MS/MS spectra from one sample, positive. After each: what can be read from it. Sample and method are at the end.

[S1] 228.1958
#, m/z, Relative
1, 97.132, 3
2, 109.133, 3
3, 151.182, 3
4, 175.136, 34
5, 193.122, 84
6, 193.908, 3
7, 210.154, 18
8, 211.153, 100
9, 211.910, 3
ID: Tentative composition C13H26NO2+. This ion alone may not settle the call. Much of the strong signal is not assigned to this ion. Observed at 1733 s.

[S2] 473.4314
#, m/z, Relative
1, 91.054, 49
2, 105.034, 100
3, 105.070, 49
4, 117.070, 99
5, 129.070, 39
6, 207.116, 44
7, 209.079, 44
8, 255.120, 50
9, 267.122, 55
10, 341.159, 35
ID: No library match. Formula: undetermined. By mass alone: 129.070 C10H9+, 117.070 C9H9+, 105.070 C8H9+, 91.054 C7H7+. Commonly read as 91.054 (benzyl or tropylium), though other structures fit. Observed at 1739 s.

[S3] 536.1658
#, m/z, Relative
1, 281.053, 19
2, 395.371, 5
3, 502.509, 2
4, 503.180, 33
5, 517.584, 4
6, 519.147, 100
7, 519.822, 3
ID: Reads as siloxane background ion. A better scan would help confirm this. Observed at 1748 s.

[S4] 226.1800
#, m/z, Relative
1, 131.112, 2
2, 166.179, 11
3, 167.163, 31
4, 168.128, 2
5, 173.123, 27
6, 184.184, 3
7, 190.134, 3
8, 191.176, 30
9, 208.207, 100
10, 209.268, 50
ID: The ion is C13H24NO2+. A better scan would help confirm this. Much of the strong signal is not assigned to this ion. Observed at 1750 s.

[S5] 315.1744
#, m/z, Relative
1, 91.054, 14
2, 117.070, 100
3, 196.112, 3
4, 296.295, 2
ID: Tentative composition C23H23O+. Observed at 1750 s.
Peaks: 91.054 C7H7+; 117.070 C9H9+

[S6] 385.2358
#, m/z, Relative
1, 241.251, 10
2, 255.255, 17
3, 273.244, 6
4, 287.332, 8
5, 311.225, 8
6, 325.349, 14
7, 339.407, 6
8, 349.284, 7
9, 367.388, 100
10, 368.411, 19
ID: The ion is C22H34NaO4+. A better scan would help confirm this. Observed at 1756 s.

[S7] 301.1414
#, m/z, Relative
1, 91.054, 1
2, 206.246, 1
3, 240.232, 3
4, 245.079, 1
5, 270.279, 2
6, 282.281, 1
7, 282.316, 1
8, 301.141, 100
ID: The ion is C16H22NaO4+. This ion alone may not settle the call. Observed at 1771 s.

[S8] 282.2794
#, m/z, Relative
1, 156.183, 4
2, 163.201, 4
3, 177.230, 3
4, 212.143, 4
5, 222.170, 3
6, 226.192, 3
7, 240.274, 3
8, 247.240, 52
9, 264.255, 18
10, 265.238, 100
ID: Tentative composition C18H36NO+. Observed at 1774 s.

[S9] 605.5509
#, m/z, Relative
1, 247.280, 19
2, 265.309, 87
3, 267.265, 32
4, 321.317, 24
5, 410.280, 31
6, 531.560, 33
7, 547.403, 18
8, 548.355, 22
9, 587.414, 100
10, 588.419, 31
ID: Tentative composition C39H73O4+. Observed at 1779 s.

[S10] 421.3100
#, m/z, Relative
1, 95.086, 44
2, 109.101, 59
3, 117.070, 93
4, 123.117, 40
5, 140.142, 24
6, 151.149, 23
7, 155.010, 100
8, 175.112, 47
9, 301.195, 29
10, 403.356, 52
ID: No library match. Formula: undetermined. By mass alone: 151.149 C11H19+, 123.117 C9H15+, 117.070 C9H9+, 109.101 C8H13+, 95.086 C7H11+. Observed at 1788 s.

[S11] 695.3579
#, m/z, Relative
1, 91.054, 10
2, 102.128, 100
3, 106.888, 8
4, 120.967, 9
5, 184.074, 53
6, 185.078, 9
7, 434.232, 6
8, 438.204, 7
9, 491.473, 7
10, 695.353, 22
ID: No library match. Formula: undetermined. By mass alone: 102.128 C6H16N+, 91.054 C7H7+. Observed at 1798 s.

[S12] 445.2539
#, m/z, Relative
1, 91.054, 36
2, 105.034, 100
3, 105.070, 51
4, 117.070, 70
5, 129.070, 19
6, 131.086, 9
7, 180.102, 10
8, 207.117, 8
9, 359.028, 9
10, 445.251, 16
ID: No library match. Tentative formulas, best first: C21H37N2O8+ (88% of fragment height). By mass alone: 131.086 C10H11+, 129.070 C10H9+, 117.070 C9H9+, 105.070 C8H9+, 91.054 C7H7+. Commonly read as 91.054 (benzyl or tropylium), though other structures fit. Observed at 1799 s.

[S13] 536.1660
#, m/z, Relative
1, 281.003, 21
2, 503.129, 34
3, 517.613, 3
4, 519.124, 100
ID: Reads as siloxane background ion. A better scan would help confirm this. Observed at 1811 s.

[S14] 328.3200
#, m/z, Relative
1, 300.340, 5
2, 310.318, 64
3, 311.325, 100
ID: The ion is C20H42NO2+. A better scan would help confirm this. Much of the strong signal is not assigned to this ion. Observed at 1819 s.

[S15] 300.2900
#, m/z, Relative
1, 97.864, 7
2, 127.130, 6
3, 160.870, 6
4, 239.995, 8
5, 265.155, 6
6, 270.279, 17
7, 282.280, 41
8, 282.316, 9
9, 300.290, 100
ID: A weak lead: SPB 18:1;O2, C18H37NO2, [M+H]+. Observed at 1820 s.
Peaks: 270.279 C17H36NO+; 282.280 C18H36NO+; 300.290 C18H38NO2+ precursor

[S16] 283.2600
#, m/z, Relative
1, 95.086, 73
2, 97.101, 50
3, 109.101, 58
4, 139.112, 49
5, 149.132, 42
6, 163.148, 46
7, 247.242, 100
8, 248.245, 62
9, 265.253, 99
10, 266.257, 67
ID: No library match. Formula: undetermined. Observed at 1835 s.

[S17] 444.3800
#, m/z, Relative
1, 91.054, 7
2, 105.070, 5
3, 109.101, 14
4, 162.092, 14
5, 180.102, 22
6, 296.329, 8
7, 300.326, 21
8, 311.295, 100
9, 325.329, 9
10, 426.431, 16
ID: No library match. Tentative formulas, best first: C24H50N3O4+ (63% of fragment height). Top candidate: [M+H]+ of C24H49N3O4. Under C24H50N3O4+: peaks explained: 311.295 C20H39O2+, 300.326 C19H42NO+, 180.102 C10H14NO2+, 162.092 C10H12NO+, 109.101 C8H13+, 105.070 C8H9+, 91.054 C7H7+. Observed at 1837 s.

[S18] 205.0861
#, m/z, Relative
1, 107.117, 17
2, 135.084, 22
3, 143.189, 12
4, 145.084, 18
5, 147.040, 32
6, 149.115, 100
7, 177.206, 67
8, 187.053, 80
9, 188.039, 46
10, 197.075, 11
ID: The ion is C12H13O3+. A better scan would help confirm this. Much of the strong signal is not assigned to this ion. Observed at 1842 s.

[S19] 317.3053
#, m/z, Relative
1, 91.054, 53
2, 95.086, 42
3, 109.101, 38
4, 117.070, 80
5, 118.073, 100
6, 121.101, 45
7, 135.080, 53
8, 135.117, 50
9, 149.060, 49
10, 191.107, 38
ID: Tentative composition C19H41O3+. Observed at 1844 s.

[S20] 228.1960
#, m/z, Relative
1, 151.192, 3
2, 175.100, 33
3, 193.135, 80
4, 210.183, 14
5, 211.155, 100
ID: The ion is C13H26NO2+. A better scan would help confirm this. Observed at 1850 s.

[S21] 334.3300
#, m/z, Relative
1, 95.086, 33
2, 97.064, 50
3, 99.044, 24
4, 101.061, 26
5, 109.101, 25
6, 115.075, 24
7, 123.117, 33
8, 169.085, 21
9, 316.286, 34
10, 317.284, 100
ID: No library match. Formula: undetermined. By mass alone: 123.117 C9H15+, 109.101 C8H13+, 101.061 C5H9O2+, 95.086 C7H11+. Observed at 1850 s.

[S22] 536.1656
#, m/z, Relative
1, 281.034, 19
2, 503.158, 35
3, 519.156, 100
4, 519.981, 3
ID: Reads as siloxane background ion. A better scan would help confirm this. Observed at 1874 s.

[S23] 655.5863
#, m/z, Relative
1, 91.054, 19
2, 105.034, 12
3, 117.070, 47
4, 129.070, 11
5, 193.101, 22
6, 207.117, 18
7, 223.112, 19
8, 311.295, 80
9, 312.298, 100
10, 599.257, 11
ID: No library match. Formula: undetermined. By mass alone: 129.070 C10H9+, 117.070 C9H9+, 91.054 C7H7+. Commonly read as 91.054 (benzyl or tropylium), though other structures fit. Observed at 1876 s.

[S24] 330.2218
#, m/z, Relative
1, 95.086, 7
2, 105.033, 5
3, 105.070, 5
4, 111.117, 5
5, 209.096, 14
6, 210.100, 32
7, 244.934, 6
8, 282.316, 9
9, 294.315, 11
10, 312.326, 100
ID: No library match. Formula: undetermined. By mass alone: 111.117 C8H15+, 105.070 C8H9+, 95.086 C7H11+. Observed at 1878 s.

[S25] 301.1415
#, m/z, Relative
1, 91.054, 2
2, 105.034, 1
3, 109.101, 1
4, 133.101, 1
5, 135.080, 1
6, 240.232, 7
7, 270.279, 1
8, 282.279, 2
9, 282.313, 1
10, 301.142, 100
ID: Tentative composition C16H22NaO4+. A better scan would help confirm this. Observed at 1881 s.

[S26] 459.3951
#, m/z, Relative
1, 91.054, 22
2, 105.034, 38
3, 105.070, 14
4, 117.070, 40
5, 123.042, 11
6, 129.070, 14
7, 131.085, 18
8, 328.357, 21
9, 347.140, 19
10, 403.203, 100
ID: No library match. Formula: undetermined. By mass alone: 131.085 C10H11+, 129.070 C10H9+, 117.070 C9H9+, 105.070 C8H9+, 91.054 C7H7+. Commonly read as 91.054 (benzyl or tropylium), though other structures fit. Observed at 1884 s.

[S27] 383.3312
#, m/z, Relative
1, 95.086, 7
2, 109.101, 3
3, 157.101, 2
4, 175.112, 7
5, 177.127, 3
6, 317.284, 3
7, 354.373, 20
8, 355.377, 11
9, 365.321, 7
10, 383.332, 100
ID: The ion is C27H43O+. Observed at 1890 s.
Ranked candidates for C27H42O [M+H]+: Cholest-4,6-Dien-3-One, CC(C)CCCC(C)C1CCC2C3C=CC4=CC(=O)CCC4(C)C3CCC12C 30%; CC(C)CCCC(C)C1CCC2C3=CC(=O)C45CC4CCC5(C)C3CCC21C 12%; not listed 58%
Peaks: 95.086 C7H11+; 109.101 C8H13+; 157.101 C12H13+; 175.112 C12H15O+; 177.127 C12H17O+; 317.284 C22H37O+; 365.321 C27H41+; 383.332 C27H43O+ precursor

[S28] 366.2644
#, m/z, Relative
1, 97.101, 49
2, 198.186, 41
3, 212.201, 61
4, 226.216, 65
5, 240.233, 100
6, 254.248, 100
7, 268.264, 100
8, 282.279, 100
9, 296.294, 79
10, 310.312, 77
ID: Tentative composition C21H36NO4+. Observed at 1893 s.
Peaks: 97.101 C7H13+; 198.186 C12H24NO+; 212.201 C13H26NO+; 226.216 C14H28NO+; 240.233 C15H30NO+; 254.248 C16H32NO+; 268.264 C17H34NO+; 282.279 C18H36NO+

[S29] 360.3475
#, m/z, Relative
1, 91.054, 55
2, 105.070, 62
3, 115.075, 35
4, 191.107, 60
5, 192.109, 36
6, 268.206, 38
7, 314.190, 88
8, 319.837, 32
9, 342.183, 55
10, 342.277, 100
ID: Tentative composition C21H46NO3+. A better scan would help confirm this. Observed at 1900 s.

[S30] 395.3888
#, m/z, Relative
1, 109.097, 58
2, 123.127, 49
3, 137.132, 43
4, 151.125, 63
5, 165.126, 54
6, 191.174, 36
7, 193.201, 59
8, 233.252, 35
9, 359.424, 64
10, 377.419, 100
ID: The ion is C26H51O2+. A better scan would help confirm this. Much of the strong signal is not assigned to this ion. Observed at 1914 s.

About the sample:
Organism or sample type: Homo sapiens
MS platform: LTQ Orbitrap Velos
Time: 12 h
Extract: MPLEx chloroform/methanol, lipid phase
Material: primary human airway epithelial cells
Treatment: icMERS-CoV infection
Method: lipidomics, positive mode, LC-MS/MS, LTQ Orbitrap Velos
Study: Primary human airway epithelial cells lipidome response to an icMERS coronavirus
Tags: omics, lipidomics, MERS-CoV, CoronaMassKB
